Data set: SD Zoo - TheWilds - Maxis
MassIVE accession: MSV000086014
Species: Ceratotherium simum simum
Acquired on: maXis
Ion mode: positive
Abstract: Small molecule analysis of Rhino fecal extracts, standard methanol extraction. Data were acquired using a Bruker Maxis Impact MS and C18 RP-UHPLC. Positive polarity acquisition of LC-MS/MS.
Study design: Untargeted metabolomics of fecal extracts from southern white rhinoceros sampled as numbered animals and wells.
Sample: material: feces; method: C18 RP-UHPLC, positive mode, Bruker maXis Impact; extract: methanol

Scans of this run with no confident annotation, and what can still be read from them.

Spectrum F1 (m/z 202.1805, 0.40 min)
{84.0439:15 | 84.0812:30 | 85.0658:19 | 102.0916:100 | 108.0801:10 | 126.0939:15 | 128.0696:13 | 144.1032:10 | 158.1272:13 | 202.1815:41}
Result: Ion formula C11H24NO2+; adduct and structure open. A better scan would help confirm this.
Peak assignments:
  84.0439 C4H6NO+
  84.0812 C5H10N+
  85.0658 C5H9O+
  102.0916 C5H12NO+
  108.0801 C7H10N+
  144.1032 C7H14NO2+
  202.1815 C11H24NO2+ (precursor)

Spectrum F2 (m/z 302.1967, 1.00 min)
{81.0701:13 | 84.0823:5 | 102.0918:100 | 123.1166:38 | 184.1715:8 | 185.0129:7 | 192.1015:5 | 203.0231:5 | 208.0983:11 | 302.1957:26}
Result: Tentative formulas, best first: C15H28NO5+, score 0.55. The first would be C15H27NO5 as [M+H]+. Under C15H28NO5+: peaks explained: 123.1166 C9H15+, 102.0918 C5H12NO+, 81.0701 C6H9+.

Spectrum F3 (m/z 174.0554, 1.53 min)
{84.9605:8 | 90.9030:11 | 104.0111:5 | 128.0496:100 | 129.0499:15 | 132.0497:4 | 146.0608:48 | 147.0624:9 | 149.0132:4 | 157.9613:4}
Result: Ion formula C10H8NO2+; adduct and structure open. A better scan would help confirm this.
Peak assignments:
  128.0496 C9H6N+
  146.0608 C9H8NO+
Structure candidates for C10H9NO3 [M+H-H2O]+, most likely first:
  (2-oxo-2,3-dihydro-1H-indol-3-yl)acetic acid, O=C(O)CC1C(O)=Nc2ccccc21 30%
  none of these 70%

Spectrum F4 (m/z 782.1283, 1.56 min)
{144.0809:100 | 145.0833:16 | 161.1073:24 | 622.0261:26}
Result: By mass alone: 161.1073 C10H13N2+, 144.0809 C10H10N+.

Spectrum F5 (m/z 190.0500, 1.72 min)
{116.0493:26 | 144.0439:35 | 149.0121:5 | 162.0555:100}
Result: Tentatively Kynurenic acid, O=C(O)c1cc(=O)c2ccccc2[nH]1 or a related isomer (C10H7NO3, [M+H]+).
Peak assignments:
  116.0493 C8H6N+
  144.0439 C9H6NO+
  162.0555 C9H8NO2+
Structure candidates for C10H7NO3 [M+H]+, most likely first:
  Kynurenic acid, O=C(O)c1cc(=O)c2ccccc2[nH]1 42%
  8-hydroxy-2-quinolinecarboxylic acid, O=C(O)c1ccc2cccc(O)c2n1 5%
  none of these 53%

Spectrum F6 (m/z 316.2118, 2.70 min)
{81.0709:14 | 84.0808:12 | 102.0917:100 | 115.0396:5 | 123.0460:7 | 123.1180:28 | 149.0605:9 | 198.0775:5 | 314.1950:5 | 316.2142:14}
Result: Likely formula C16H29NO5 ([M+H]+, ion C16H30NO5+). A better scan would help confirm this.
Peak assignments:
  81.0709 C6H9+
  84.0808 C5H10N+
  102.0917 C5H12NO+
  115.0396 C5H7O3+
  123.1180 C9H15+
  149.0605 C9H9O2+
  316.2142 C16H30NO5+ (precursor)
Structure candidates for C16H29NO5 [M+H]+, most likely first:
  COC(=O)CCC(=O)OCCN1C(C)(C)CC(O)CC1(C)C 9%
  CC1(C)CC(OC(=O)CCCC(=O)O)CC(C)(C)N1CCO (in silico) 3%
  none of these 88%

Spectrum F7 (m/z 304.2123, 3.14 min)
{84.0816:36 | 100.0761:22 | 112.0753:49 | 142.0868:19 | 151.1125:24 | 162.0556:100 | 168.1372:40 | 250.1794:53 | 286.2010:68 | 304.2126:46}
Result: Likely formula C15H29NO5 ([M+H]+, ion C15H30NO5+).
Peak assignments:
  84.0816 C5H10N+
  100.0761 C5H10NO+
  112.0753 C6H10NO+
  142.0868 C7H12NO2+
  151.1125 C10H15O+
  286.2010 C15H28NO4+
  304.2126 C15H30NO5+ (precursor)
Structure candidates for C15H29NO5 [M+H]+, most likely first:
  O=C(O)CCCCCCCC(O)CNCCCCC(=O)O (in silico) 11%
  none of these 89%

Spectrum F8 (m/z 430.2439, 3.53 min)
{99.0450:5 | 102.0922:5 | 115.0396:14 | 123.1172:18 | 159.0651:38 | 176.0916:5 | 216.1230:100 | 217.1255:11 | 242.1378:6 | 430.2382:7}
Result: [M+H]+ of C21H35NO8, probably COC(=O)CCC(=O)OCCN1C(C)(C)CC(OC(=O)CCC(=O)OC)CC1(C)C. Likely class: Carboxylic acids and derivatives.
Peak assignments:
  99.0450 C5H7O2+
  102.0922 C5H12NO+
  115.0396 C5H7O3+ (piece *C(=O)CCC(=O)OC)
  123.1172 C9H15+
  159.0651 C7H11O4+ (piece *CCOC(=O)CCC(=O)OC)
  176.0916 C7H14NO4+
  216.1230 C10H18NO4+
Structure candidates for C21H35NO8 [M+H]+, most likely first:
  COC(=O)CCC(=O)OCCN1C(C)(C)CC(OC(=O)CCC(=O)OC)CC1(C)C 78%
  none of these 22%

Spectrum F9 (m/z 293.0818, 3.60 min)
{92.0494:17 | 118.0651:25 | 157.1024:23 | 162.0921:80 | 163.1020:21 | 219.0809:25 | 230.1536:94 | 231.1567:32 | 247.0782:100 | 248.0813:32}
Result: Precursor loses C2H2O3 to 219.0809. By mass alone: 118.0651 C8H8N+, 92.0494 C6H6N+.

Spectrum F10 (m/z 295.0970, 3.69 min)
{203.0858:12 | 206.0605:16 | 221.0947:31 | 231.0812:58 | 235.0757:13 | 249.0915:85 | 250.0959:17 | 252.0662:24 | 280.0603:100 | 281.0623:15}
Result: Ion formula C18H15O4+; adduct and structure open. A better scan would help confirm this.

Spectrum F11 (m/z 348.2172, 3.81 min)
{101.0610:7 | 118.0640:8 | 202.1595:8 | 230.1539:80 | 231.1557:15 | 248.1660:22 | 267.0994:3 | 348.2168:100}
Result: Ion formula C20H30NO4+; adduct and structure open. A better scan would help confirm this.
Peak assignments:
  202.1595 C14H20N+
  230.1539 C15H20NO+
  248.1660 C15H22NO2+
  348.2168 C20H30NO4+ (precursor)

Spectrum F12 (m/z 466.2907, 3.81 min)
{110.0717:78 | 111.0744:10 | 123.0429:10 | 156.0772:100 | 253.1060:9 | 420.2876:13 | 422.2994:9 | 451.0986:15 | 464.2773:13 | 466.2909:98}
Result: Ion formula probably C24H40N3O6+. A better scan would help confirm this.
Peak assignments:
  110.0717 C5H8N3+
  156.0772 C6H10N3O2+
  420.2876 C23H38N3O4+
  466.2909 C24H40N3O6+ (precursor)

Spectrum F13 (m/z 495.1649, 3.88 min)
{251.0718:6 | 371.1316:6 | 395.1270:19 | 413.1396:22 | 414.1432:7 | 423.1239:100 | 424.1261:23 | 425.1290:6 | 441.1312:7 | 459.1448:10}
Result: Ion formula probably C27H27O9+.
Peak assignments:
  251.0718 C16H11O3+
  413.1396 C26H21O5+
  423.1239 C27H19O5+
  459.1448 C27H23O7+

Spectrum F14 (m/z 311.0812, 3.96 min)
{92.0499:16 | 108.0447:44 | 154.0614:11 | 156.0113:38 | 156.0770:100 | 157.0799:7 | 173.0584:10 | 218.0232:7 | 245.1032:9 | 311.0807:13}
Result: [M+H]+ of C12H14N4O4S, probably Sulfadimethoxine, COc1cc(NS(=O)(=O)c2ccc(N)cc2)nc(OC)n1. Likely class: Benzene and substituted derivatives.
Peak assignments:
  92.0499 C6H6N+ (piece *c1ccc(N)cc1)
  108.0447 C6H6NO+
  154.0614 C6H8N3O2+ (piece *Nc1cc(OC)nc(OC)n1)
  156.0113 C6H6NO2S+ (piece *S(=O)(=O)c1ccc(N)cc1)
  156.0770 C6H10N3O2+ (piece *Nc1cc(OC)nc(OC)n1)
  218.0232 C6H8N3O4S+ (piece *S(=O)(=O)Nc1cc(OC)nc(OC)n1)
  245.1032 C12H13N4O2+
  311.0807 C12H15N4O4S+ (precursor)
Structure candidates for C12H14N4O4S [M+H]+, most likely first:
  Sulfadimethoxine, COc1cc(NS(=O)(=O)c2ccc(N)cc2)nc(OC)n1 79%
  sulphamoprine, COc1cc(OC)nc(NS(=O)(=O)c2ccc(N)cc2)n1 9%
  Sulfadoxine, COc1ncnc(NS(=O)(=O)c2ccc(N)cc2)c1OC 5%
  none of these 7%

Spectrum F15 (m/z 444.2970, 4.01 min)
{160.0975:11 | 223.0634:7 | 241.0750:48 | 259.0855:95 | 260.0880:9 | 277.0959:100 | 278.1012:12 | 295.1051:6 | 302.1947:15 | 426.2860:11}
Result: Precursor loses H2O to 426.2860. By mass alone: 160.0975 C7H14NO3+.

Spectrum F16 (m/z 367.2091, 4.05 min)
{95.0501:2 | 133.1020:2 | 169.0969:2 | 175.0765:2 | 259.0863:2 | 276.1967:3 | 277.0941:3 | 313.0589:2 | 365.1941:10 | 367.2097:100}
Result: By mass alone: 133.1020 C10H13+.

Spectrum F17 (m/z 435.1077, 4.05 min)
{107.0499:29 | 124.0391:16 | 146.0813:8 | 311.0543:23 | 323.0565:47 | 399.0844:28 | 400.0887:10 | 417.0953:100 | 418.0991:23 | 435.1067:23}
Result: By mass alone: 146.0813 C6H12NO3+, 107.0499 C7H7O+.

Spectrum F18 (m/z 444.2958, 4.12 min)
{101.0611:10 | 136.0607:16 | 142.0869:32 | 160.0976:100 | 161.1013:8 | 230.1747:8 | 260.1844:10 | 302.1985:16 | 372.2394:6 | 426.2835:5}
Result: Tentative formulas, best first: C23H42NO7+, score 0.89. The first would be C23H41NO7 as [M+H]+. Under C23H42NO7+: peaks explained: 372.2394 C19H34NO6+, 230.1747 C12H24NO3+, 160.0976 C7H14NO3+, 142.0869 C7H12NO2+, 136.0607 C4H10NO4+.

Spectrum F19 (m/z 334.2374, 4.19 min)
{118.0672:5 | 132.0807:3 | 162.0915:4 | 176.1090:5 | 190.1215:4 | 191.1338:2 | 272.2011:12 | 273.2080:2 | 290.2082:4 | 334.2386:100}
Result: Ion formula probably C20H32NO3+.

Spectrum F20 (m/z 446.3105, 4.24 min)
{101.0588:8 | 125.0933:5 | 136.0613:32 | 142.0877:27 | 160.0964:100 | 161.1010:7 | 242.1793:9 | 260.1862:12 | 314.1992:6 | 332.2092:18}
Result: Ion formula probably C23H44NO7+.
Peak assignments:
  136.0613 C4H10NO4+
  160.0964 C7H14NO3+
  260.1862 C13H26NO4+
Structure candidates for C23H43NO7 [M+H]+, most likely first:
  CCC1CCC(C)C(OC2C(C)CC(C)C(OC3OCC(C)(O)C(NC)C3O)C2O)O1 32%
  none of these 68%

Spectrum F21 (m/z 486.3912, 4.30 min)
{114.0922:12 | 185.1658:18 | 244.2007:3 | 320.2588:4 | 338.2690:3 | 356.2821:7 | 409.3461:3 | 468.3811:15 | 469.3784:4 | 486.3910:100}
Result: Likely formula C26H51N3O5 ([M+H]+, ion C26H52N3O5+).
Peak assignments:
  114.0922 C6H12NO+
  185.1658 C10H21N2O+
  338.2690 C20H36NO3+
  356.2821 C23H36N2O+•
  468.3811 C26H50N3O4+
  486.3910 C26H52N3O5+ (precursor)

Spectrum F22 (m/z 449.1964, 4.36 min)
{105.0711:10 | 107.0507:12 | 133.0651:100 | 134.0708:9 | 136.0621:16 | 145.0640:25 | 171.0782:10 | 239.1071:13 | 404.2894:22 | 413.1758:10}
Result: Likely formula C27H28O6 ([M+H]+, ion C27H29O6+). A better scan would help confirm this.
Peak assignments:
  105.0711 C8H9+
  133.0651 C9H9O+
  239.1071 C16H15O2+
  413.1758 C27H25O4+

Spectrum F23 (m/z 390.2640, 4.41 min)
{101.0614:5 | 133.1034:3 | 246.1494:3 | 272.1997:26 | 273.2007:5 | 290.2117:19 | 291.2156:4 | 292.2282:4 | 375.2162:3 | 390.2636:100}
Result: Ion formula probably C23H36NO4+. A better scan would help confirm this.
Peak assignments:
  246.1494 C15H20NO2+
  290.2117 C18H28NO2+
  292.2282 C18H30NO2+
  390.2636 C23H36NO4+ (precursor)

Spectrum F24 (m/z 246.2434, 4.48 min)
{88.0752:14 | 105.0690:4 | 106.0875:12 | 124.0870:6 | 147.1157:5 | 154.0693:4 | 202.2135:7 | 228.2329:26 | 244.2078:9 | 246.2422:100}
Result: Ion formula C14H32NO2+; adduct and structure open. A better scan would help confirm this.
Peak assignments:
  228.2329 C14H30NO+
  246.2422 C14H32NO2+ (precursor)

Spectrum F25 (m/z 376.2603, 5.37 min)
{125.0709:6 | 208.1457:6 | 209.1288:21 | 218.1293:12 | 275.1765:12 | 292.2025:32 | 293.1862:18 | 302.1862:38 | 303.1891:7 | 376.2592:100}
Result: [M+H]+ of C21H33N3O3, probably CC(C)(C)C(=O)Nc1cc(NC(=O)C(C)(C)C)cc(NC(=O)C(C)(C)C)c1. Likely class: Benzene and substituted derivatives.
Peak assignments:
  125.0709 C6H9N2O+
  208.1457 C11H18N3O+
  209.1288 C11H17N2O2+
  218.1293 C12H16N3O+
  275.1765 C16H23N2O2+ (piece *c1cc(NC(=O)C(C)(C)C)cc(NC(=O)C(C)(C)C)c1)
  292.2025 C16H26N3O2+ (piece *Nc1cc(NC(=O)C(C)(C)C)cc(NC(=O)C(C)(C)C)c1)
  293.1862 C16H25N2O3+
  302.1862 C17H24N3O2+
  376.2592 C21H34N3O3+ (precursor)
Structure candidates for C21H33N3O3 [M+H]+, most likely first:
  CC(C)(C)C(=O)Nc1cc(NC(=O)C(C)(C)C)cc(NC(=O)C(C)(C)C)c1 71%
  none of these 29%

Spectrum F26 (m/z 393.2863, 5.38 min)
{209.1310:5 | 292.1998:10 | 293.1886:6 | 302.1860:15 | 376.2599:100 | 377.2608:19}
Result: [M+NH4]+ of C21H33N3O3; best candidate, uncertain: CC(C)(C)C(=O)Nc1cc(NC(=O)C(C)(C)C)cc(NC(=O)C(C)(C)C)c1. Likely class: Benzene and substituted derivatives.
Peak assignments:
  376.2599 C21H34N3O3+
Structure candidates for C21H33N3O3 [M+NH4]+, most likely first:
  CC(C)(C)C(=O)Nc1cc(NC(=O)C(C)(C)C)cc(NC(=O)C(C)(C)C)c1 67%
  N-[3,5-bis(2-methylbutanoylamino)phenyl]-2-methylbutanamide, CCC(C)C(=O)Nc1cc(NC(=O)C(C)CC)cc(NC(=O)C(C)CC)c1 5%
  none of these 28%

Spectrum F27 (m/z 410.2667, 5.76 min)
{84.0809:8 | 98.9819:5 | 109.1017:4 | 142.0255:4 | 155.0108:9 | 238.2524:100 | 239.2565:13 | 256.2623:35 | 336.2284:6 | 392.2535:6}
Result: Ion formula probably C19H41NO6P+. A better scan would help confirm this.

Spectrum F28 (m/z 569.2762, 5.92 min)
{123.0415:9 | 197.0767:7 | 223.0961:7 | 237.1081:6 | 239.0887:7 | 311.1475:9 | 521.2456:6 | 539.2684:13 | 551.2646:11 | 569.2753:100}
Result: Ion formula probably C33H37N4O5+. Likely class: Tetrapyrroles and derivatives.
Peak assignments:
  311.1475 C14H21N3O5+•
  539.2684 C32H35N4O4+
  551.2646 C33H35N4O4+
  569.2753 C33H37N4O5+ (precursor)

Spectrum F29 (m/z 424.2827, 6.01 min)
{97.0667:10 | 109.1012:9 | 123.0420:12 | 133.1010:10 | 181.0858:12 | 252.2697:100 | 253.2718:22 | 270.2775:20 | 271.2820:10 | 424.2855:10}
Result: A weak lead: LPE O-15:1, C20H42NO6P, [M+H]+. A better scan would help confirm this.
Peak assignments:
  109.1012 C8H13+
  133.1010 C10H13+
  181.0858 C10H13O3+
  252.2697 C17H34N+
  424.2855 C20H43NO6P+ (precursor)

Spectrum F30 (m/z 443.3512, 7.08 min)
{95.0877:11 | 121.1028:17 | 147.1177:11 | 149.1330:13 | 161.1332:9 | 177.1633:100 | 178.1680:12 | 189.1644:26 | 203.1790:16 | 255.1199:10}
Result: By mass alone: 161.1332 C12H17+, 149.1330 C11H17+, 147.1177 C11H15+.
